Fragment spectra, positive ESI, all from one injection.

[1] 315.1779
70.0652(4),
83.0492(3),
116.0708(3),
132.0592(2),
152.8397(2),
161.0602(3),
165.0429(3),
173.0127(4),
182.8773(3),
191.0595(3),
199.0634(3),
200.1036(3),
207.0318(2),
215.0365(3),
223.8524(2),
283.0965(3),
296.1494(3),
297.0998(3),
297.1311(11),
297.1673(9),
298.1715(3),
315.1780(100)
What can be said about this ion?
Mass differences fit H2O to 297.1673. Low-mass fragments fit 116.0708 C5H10NO2+, 83.0492 C5H7O+, 70.0652 C4H8N+. Often a marker: 70.0652 (proline immonium); isomers are possible. No formula scored well. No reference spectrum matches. It comes off at 0.8 min.

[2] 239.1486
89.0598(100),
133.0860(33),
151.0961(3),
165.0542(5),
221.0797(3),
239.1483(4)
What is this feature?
Likely pentaethylene glycol, OCCOCCOCCOCCOCCO (C10H22O6, [M+H]+). Likely class: Organooxygen compounds. It comes off at 0.8 min.
Peak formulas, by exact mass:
  239.1483: precursor
  133.0860: C6H13O3+ (piece *CCOCCOCCO)
  89.0598: C4H9O2+ (piece *CCOCCO)
Structure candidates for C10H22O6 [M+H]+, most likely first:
  pentaethylene glycol, OCCOCCOCCOCCOCCO 89%
  something else 11%

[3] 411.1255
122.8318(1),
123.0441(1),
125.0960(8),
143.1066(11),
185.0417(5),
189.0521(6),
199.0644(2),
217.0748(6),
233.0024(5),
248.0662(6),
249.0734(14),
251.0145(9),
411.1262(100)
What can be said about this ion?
Mass differences fit C6H10O5 to 249.0734. Low-mass fragments fit 143.1066 C8H15O2+, 125.0960 C8H13O+, 123.0441 C7H7O2+. No formula scored well. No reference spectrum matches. It comes off at 0.8 min.

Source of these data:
MS platform: Q Exactive
Method: C18 RP-UHPLC Q Exactive positive
Run type: blank
Title: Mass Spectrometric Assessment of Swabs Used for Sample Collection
